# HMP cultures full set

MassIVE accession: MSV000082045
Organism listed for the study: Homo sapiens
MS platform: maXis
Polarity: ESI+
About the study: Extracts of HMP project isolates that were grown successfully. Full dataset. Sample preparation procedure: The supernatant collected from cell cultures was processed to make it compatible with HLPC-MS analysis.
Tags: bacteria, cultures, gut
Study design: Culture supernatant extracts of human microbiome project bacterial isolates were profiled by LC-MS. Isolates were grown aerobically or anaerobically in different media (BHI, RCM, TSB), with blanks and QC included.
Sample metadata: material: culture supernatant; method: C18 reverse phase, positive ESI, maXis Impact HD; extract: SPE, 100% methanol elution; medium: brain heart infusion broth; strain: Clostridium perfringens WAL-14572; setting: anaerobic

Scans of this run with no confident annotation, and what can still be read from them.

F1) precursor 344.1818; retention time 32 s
dominant [>50%]: m/z 116.070 [C5H10NO2+]
major [15-50%]: m/z 187.108 [C8H15N2O3+ loss of C7H11NO3] / 201.122 [C9H17N2O3+ loss of C6H9NO3] / 227.103 [C10H15N2O4+ loss of C5H11NO2] / 229.117 [C10H17N2O4+ loss of C5H9NO2] / 244.131
minor [4-15%]: m/z 84.081 [C5H10N+] / 102.052 / 118.085 [C5H12NO2+] / 127.084 / 155.079 / 175.120 / 181.096 [C9H13N2O2+ loss of C6H13NO4] / 188.112 / 209.091 [C10H13N2O3+ loss of C5H13NO3] / 215.137 / 230.120 / 245.112 [C10H17N2O5+ loss of C5H9NO] / 344.180 [C15H26N3O6+ (precursor)]
trace [<4%]: m/z 117.073 / 129.101 / 231.120
Result: [M+H]+ of C15H25N3O6; a weak lead is Glu-Val-Pro, CC(C)C(NC(=O)C(N)CCC(=O)O)C(=O)N1CCCC1C(=O)O or something close to it.
Ranked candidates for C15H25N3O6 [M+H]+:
  Glu-Val-Pro, CC(C)C(NC(=O)C(N)CCC(=O)O)C(=O)N1CCCC1C(=O)O 36%
  Val-Glu-Pro, CC(C)C(N)C(=O)NC(CCC(=O)O)C(=O)N1CCCC1C(=O)O 3%
  none of these 61%

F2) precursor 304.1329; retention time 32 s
dominant [>50%]: m/z 127.086 [C6H11N2O+ loss of C6H11NO3S] / 155.080 [C7H11N2O2+ loss of C5H11NO2S] / 247.111 [C10H19N2O3S+ loss of C2H3NO]
major [15-50%]: m/z 86.095 [C5H12N+] / 304.133 [C12H22N3O4S+ (precursor)]
minor [4-15%]: m/z 84.047 / 84.082 [C5H10N+] / 86.059 [C4H8NO+] / 102.054 [C4H8NO2+] / 114.053 / 128.091 / 132.065 [C5H10NO3+ loss of C7H12N2OS] / 143.069 [C7H11O3+ loss of C5H11N3OS] / 143.118 [C7H15N2O+ loss of C5H7NO3S] / 203.118 [C12H15N2O+ loss of H7NO3S] / 229.114 / 239.150 / 240.137 / 248.113 / 264.103 / 270.130 / 287.108
Result: [M+H]+ of C12H21N3O4S; a weak lead is Gly-Pro-Met, CSCCC(NC(=O)C1CCCN1C(=O)CN)C(=O)O or something close to it.
Ranked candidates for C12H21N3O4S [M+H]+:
  Gly-Pro-Met, CSCCC(NC(=O)C1CCCN1C(=O)CN)C(=O)O 61%
  none of these 39%

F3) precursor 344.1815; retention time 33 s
dominant [>50%]: m/z 116.070 [C5H10NO2+] / 187.107 [C8H15N2O3+ loss of C7H11NO3] / 201.122 [C9H17N2O3+ loss of C6H9NO3] / 229.117 [C10H17N2O4+ loss of C5H9NO2]
major [15-50%]: m/z 102.054 [C4H8NO2+] / 209.090 [C10H13N2O3+ loss of C5H13NO3] / 227.102 [C10H15N2O4+ loss of C5H11NO2] / 230.119 / 244.128 [C10H18N3O4+ loss of C5H8O2]
minor [4-15%]: m/z 84.043 / 86.093 / 117.074 / 118.082 / 127.083 / 129.099 / 155.081 [C7H11N2O2+ loss of C8H15NO4] / 181.098 [C9H13N2O2+ loss of C6H13NO4] / 183.148 [C10H19N2O+ loss of C5H7NO5] / 185.164 [C10H21N2O+ loss of C5H5NO5] / 202.128 / 215.136 / 245.116
Result: [M+H]+ of C15H25N3O6; a weak lead is Val-Glu-Pro, CC(C)C(N)C(=O)NC(CCC(=O)O)C(=O)N1CCCC1C(=O)O or something close to it. Class: Carboxylic acids and derivatives.
Ranked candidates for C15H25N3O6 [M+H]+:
  Val-Glu-Pro, CC(C)C(N)C(=O)NC(CCC(=O)O)C(=O)N1CCCC1C(=O)O 61%
  Glu-Val-Pro, CC(C)C(NC(=O)C(N)CCC(=O)O)C(=O)N1CCCC1C(=O)O 7%
  none of these 32%

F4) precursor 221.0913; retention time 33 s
dominant [>50%]: m/z 158.059 [C10H8NO+ loss of CH5NO2] / 175.087 [C10H11N2O+ loss of CH2O2] / 221.091 [C11H13N2O3+ (precursor)]
major [15-50%]: m/z 107.048 [C7H7O+ loss of C4H6N2O2] / 130.063 / 132.045 [C8H6NO+ loss of C3H7NO2] / 136.075 [C8H10NO+ loss of C3H3NO2]
minor [4-15%]: m/z 82.028 [C4H4NO+ loss of C7H9NO2] / 91.054 [C7H7+ loss of C4H6N2O3] / 94.059 / 108.055 / 112.089 / 115.050 [C4H7N2O2+ loss of C7H6O] / 120.078 / 131.963 / 156.123 / 157.074 / 159.060 / 169.125 / 176.071 [C10H10NO2+ loss of CH3NO] / 183.108 / 193.093
Result: [M+H]+ of C11H12N2O3; best candidate, uncertain: Oxindolylalanine, NC(CC1C(=O)Nc2ccccc21)C(=O)O.
Ranked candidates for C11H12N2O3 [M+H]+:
  Oxindolylalanine, NC(CC1C(=O)Nc2ccccc21)C(=O)O 53%
  none of these 47%

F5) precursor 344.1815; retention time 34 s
dominant [>50%]: m/z 116.070 [C5H10NO2+] / 201.122 [C9H17N2O3+ loss of C6H9NO3] / 229.117 [C10H17N2O4+ loss of C5H9NO2]
major [15-50%]: m/z 102.055 [C4H8NO2+] / 187.107 [C8H15N2O3+ loss of C7H11NO3] / 227.103 [C10H15N2O4+ loss of C5H11NO2] / 244.127 [C10H18N3O4+ loss of C5H8O2]
minor [4-15%]: m/z 84.043 / 84.081 [C5H10N+] / 117.075 / 118.085 [C5H12NO2+] / 127.081 / 129.100 / 155.083 / 157.103 / 181.096 [C9H13N2O2+ loss of C6H13NO4] / 185.163 / 189.083 / 209.095 / 211.146 / 215.138 [C10H19N2O3+ loss of C5H7NO3] / 230.125
Result: [M+H]+ of C15H25N3O6; a weak lead is Val-Glu-Pro, CC(C)C(N)C(=O)NC(CCC(=O)O)C(=O)N1CCCC1C(=O)O or something close to it. Class: Carboxylic acids and derivatives.
Ranked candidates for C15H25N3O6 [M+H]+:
  Val-Glu-Pro, CC(C)C(N)C(=O)NC(CCC(=O)O)C(=O)N1CCCC1C(=O)O 59%
  Glu-Val-Pro, CC(C)C(NC(=O)C(N)CCC(=O)O)C(=O)N1CCCC1C(=O)O 7%
  none of these 34%

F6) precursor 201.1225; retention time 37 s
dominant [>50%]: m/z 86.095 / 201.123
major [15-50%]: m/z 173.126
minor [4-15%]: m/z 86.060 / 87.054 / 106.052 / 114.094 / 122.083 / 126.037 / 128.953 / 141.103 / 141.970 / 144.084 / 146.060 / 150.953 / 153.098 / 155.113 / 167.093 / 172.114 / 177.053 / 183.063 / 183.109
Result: Composition C9H17N2O3+; not identified further.

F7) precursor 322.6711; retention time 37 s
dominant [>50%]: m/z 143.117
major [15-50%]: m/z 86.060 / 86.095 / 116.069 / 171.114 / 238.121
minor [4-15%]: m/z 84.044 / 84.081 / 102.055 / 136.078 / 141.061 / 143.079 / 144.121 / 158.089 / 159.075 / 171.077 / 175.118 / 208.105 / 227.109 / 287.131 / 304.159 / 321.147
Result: Low-mass fragments fit 102.055 C4H8NO2+, 86.095 C5H12N+, 86.060 C4H8NO+. No confident formula. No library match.

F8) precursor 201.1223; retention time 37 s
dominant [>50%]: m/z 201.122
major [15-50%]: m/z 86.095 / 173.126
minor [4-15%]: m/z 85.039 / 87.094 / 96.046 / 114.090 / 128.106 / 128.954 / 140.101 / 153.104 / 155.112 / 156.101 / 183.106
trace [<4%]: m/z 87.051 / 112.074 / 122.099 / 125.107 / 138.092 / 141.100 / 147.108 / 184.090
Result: Composition C9H17N2O3+; not identified further. A better scan would help confirm this.

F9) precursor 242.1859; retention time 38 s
dominant [>50%]: m/z 225.158 [C12H21N2O2+ loss of NH3] / 242.185 [C12H24N3O2+ (precursor)]
major [15-50%]: m/z 84.080 [C5H10N+ loss of C7H14N2O2]
minor [4-15%]: m/z 86.096 [C5H12N+ loss of C7H12N2O2] / 113.035 [C4H5N2O2+ loss of C8H19N] / 113.107 [C6H13N2+ loss of C6H11NO2] / 129.101 [C6H13N2O+ loss of C6H11NO] / 141.099 / 152.145 / 197.167 / 226.158
trace [<4%]: m/z 85.035 / 85.082 / 114.114 / 131.117 / 155.079 / 157.112 / 169.092 / 170.105 / 195.073 / 197.087 / 198.168
Result: C12H24N3O2+; most likely C12H23N3O2 as [M+H]+. No structure assigned.
Ranked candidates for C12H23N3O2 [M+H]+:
  3-(4-aminobutyl)-6-(2-methylpropyl)piperazine-2,5-dione, CC(C)CC1NC(=O)C(CCCCN)NC1=O 40%
  3-(4-aminobutyl)-6-[(2S)-butan-2-yl]piperazine-2,5-dione, CCC(C)C1NC(=O)C(CCCCN)NC1=O (in silico) 10%
  none of these 50%

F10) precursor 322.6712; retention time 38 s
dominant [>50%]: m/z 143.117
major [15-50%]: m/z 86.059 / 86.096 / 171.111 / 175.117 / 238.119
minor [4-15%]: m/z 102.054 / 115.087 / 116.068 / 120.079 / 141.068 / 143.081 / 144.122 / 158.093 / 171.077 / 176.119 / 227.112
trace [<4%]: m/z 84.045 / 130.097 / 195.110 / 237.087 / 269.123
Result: Low-mass fragments fit 115.087 C5H11N2O+, 102.054 C4H8NO2+, 86.096 C5H12N+, 86.059 C4H8NO+. No confident formula. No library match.

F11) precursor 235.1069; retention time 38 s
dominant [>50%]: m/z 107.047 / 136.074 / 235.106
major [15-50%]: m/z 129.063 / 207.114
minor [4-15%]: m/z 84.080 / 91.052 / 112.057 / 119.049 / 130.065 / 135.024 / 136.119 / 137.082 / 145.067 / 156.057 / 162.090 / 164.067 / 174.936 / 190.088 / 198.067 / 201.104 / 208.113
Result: Composition C12H15N2O3+; not identified further. A better scan would help confirm this.

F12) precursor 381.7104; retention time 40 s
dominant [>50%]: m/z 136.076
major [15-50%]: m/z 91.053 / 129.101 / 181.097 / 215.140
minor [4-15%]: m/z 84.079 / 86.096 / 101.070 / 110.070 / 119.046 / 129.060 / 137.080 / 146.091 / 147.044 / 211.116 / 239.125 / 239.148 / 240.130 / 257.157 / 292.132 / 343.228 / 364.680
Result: Low-mass fragments fit 146.091 C5H12N3O2+, 101.070 C4H9N2O+, 86.096 C5H12N+, 84.079 C5H10N+. No confident formula. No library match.

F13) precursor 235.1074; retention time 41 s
dominant [>50%]: m/z 107.048 [C7H7O+ loss of C5H8N2O2] / 136.074 [C8H10NO+ loss of C4H5NO2] / 235.106 [C12H15N2O3+ (precursor)]
major [15-50%]: m/z 119.047 / 129.065 [C5H9N2O2+ loss of C7H6O] / 146.095 [C10H12N+ loss of C2H3NO3] / 207.116
minor [4-15%]: m/z 81.038 / 88.038 [C3H6NO2+ loss of C9H9NO] / 99.055 [C4H7N2O+ loss of C8H8O2] / 121.061 [C3H9N2O3+ loss of C9H6] / 122.060 [C7H8NO+ loss of C5H7NO2] / 125.061 / 125.102 / 137.080 / 142.088 / 172.074 [C11H10NO+ loss of CH5NO2] / 183.078 / 183.146 / 200.074 / 203.114 / 211.090
Result: C12H15N2O3+; most likely C12H14N2O3 as [M+H]+. No structure assigned. Class: Carboxylic acids and derivatives.
Ranked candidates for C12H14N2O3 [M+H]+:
  cyclo(L-Tyr-Ala), CC1NC(=O)C(Cc2ccc(O)cc2)NC1=O 20%
  none of these 80%

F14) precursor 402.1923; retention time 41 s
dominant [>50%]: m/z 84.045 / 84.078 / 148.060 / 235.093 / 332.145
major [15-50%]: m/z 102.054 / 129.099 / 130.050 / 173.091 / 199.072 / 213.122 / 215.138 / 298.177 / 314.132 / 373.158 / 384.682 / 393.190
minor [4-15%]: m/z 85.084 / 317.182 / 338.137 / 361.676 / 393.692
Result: Low-mass fragments fit 130.050 C5H8NO3+, 102.054 C4H8NO2+, 84.045 C4H6NO+. No confident formula. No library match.

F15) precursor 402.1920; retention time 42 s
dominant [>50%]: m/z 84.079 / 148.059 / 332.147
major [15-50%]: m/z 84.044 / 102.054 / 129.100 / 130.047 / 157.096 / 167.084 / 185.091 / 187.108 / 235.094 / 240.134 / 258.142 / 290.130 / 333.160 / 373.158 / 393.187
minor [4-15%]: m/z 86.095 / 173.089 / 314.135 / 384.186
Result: Low-mass fragments fit 102.054 C4H8NO2+, 84.079 C5H10N+, 84.044 C4H6NO+. No confident formula. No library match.

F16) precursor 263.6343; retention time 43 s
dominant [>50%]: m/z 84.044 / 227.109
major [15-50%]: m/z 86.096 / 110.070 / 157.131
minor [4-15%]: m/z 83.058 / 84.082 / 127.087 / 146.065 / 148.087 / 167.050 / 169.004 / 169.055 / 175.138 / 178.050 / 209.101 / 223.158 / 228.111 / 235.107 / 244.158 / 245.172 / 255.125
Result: No confident formula. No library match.

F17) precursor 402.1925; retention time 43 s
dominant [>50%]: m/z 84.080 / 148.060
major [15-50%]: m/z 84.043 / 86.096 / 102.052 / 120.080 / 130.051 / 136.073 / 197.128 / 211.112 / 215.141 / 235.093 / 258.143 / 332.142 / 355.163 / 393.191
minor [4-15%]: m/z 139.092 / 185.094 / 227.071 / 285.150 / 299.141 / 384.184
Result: Low-mass fragments fit 120.080 C8H10N+, 86.096 C5H12N+, 84.080 C5H10N+. No confident formula. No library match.

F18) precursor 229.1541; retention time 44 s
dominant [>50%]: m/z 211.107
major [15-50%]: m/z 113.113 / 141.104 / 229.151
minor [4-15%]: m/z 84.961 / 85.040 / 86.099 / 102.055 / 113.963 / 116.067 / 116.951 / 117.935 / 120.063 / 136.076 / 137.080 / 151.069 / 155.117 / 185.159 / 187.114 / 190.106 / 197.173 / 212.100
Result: C11H21N2O3+; most likely C11H20N2O3 as [M+H]+. No structure assigned. Some main peaks are unassigned, so the spectrum may be mixed.

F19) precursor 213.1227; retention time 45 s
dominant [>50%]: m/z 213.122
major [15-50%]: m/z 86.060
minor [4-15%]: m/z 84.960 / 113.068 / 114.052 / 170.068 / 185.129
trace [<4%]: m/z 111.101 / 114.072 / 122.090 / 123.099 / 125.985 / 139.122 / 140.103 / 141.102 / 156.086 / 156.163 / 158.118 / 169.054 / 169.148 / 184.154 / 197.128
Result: C10H17N2O3+; most likely C10H16N2O3 as [M+H]+. No structure assigned.

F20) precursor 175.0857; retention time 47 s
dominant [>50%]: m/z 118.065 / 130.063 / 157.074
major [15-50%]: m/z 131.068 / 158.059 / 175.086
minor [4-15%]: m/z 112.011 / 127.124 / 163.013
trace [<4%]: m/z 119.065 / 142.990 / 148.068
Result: Ion formula probably C10H11N2O+. A better scan would help confirm this.

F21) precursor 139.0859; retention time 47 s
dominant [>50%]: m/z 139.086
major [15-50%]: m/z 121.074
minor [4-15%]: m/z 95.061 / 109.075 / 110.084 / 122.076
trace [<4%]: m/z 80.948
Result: Composition C7H11N2O+; not identified further. A better scan would help confirm this.

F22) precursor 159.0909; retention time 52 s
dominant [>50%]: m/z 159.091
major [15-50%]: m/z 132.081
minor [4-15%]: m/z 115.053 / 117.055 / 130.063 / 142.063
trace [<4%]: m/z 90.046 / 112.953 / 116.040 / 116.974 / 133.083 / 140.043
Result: Composition C10H11N2+; not identified further. A better scan would help confirm this.
